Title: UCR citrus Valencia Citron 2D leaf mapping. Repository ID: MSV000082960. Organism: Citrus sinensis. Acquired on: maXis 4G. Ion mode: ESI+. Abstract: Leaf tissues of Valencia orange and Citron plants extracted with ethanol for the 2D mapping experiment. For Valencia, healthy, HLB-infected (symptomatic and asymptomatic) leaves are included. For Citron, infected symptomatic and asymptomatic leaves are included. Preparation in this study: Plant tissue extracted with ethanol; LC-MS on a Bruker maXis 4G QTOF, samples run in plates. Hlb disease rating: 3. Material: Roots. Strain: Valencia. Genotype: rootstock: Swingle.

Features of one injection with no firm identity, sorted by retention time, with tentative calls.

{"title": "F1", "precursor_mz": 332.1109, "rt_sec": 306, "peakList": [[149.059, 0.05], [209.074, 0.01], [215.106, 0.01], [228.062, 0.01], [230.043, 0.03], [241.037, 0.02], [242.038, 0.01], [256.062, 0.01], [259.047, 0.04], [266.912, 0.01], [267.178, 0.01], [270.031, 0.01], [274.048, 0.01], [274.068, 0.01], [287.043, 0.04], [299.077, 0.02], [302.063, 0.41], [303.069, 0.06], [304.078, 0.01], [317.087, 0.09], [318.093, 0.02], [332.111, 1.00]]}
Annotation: [M+H]+ of C17H17NO6; a weak lead is Citibrasine, COc1c(OC)c(OC)c2c(c1O)c(=O)c1cccc(O)c1n2C or something close to it. Likely class: Quinolines and derivatives.
Candidates for C17H17NO6 [M+H]+, with the chance of each: Citibrasine, COc1c(OC)c(OC)c2c(c1O)c(=O)c1cccc(O)c1n2C (0.18) | other (0.82)
Fragment ions: 332.111: precursor | 302.063: C15H12NO6+ | 230.043: C12H8NO4+ | 149.059: C9H9O2+

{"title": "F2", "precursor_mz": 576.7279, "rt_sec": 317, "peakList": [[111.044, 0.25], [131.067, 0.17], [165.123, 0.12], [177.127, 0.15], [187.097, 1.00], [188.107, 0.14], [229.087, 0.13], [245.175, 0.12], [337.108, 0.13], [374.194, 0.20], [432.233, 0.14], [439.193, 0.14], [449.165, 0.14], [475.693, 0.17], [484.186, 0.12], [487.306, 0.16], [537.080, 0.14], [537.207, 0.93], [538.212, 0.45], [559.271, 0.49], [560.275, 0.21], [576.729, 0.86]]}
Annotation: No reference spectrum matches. No formula scored well. Fragments with one fitting formula: 111.044 C6H7O2+.

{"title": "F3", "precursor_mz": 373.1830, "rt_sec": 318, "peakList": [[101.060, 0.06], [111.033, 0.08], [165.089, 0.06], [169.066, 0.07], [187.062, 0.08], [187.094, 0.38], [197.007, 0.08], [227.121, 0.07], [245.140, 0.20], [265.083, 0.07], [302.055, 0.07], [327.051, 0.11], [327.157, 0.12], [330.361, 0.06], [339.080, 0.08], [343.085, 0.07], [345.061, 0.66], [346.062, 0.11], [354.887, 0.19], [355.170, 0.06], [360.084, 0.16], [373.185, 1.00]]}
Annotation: Best ion formula, uncertain: C18H29O8+. This scan alone may not settle the call.

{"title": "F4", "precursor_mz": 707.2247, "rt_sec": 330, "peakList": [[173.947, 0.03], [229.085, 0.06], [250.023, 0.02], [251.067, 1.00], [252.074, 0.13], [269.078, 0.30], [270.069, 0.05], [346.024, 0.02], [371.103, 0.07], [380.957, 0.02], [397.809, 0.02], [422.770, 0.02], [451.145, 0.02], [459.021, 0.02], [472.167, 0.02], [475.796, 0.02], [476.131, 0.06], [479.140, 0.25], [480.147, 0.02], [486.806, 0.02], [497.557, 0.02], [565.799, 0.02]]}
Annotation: Best ion formula, uncertain: C42H36NaO9+.
Fragment ions: 229.085: C14H13O3+

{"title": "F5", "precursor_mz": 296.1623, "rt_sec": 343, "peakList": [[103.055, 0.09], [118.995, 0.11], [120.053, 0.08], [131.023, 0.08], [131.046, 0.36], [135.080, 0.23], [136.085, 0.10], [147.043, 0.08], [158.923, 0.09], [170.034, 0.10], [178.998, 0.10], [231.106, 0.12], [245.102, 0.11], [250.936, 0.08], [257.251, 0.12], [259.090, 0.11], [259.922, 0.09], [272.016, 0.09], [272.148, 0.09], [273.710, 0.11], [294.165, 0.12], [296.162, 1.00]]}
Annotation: Ion formula C19H22NO2+; adduct and structure open. This scan alone may not settle the call.

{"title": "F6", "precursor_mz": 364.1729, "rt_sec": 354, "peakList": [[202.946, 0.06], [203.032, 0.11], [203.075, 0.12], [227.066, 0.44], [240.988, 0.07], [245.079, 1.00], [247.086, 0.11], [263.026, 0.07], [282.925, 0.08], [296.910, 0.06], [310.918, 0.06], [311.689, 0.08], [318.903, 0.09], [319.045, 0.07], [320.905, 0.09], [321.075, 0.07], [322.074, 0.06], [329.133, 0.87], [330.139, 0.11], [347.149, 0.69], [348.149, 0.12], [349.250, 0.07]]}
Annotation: Likely formula C19H22O6 ([M+NH4]+, ion C19H26NO6+). This scan alone may not settle the call.
Candidates for C19H22O6 [M+NH4]+, with the chance of each: CC(C)CC(=O)OC1C(O)c2c(ccc3ccc(=O)oc23)OC1(C)C (0.10) | CC(C)CC(=O)OC1c2c(ccc3ccc(=O)oc23)OC(C)(C)C1O (0.08) | CCC(C)C(=O)OC1c2c(ccc3ccc(=O)oc23)OC(C)(C)C1O (0.06) | CCC(C)C(=O)OC1C(O)c2c(ccc3ccc(=O)oc23)OC1(C)C (0.03) | other (0.73)
Fragment ions: 347.149: C19H23O6+ | 329.133: C19H21O5+ | 245.079: C14H13O4+ | 203.032: C11H7O4+

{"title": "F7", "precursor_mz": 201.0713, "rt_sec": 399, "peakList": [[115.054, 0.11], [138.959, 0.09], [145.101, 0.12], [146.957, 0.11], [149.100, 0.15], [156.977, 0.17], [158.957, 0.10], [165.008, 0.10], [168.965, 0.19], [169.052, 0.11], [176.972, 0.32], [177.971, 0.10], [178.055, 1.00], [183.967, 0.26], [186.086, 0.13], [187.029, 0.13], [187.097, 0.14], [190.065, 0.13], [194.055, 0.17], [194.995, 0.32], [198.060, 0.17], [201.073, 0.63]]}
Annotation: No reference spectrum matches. No formula scored well. Fragments with one fitting formula: 115.054 C9H7+.

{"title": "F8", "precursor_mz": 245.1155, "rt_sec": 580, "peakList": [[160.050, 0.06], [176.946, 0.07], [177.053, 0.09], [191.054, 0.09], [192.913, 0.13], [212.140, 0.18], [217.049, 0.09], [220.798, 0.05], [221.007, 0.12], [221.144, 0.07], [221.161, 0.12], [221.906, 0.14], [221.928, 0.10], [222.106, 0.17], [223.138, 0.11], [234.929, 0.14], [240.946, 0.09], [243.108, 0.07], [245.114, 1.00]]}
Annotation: Best ion formula, uncertain: C15H17O3+. This scan alone may not settle the call.

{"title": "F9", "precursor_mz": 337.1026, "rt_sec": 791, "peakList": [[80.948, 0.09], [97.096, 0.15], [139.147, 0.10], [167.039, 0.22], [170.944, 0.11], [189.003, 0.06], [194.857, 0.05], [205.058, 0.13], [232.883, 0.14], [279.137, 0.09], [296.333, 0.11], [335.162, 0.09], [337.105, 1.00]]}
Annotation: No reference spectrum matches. No formula scored well. Precursor loses C5H8O4 to 205.058. Fragments with one fitting formula: 139.147 C10H19+.

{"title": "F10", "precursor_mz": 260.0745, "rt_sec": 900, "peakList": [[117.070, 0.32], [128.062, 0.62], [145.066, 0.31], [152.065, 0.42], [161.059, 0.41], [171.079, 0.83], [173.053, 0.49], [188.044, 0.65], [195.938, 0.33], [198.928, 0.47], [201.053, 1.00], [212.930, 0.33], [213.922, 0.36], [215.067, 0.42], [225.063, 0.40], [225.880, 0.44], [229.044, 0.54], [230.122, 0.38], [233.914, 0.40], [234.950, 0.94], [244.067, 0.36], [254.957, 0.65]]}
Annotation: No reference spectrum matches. No formula scored well. Fragments with one fitting formula: 117.070 C9H9+.
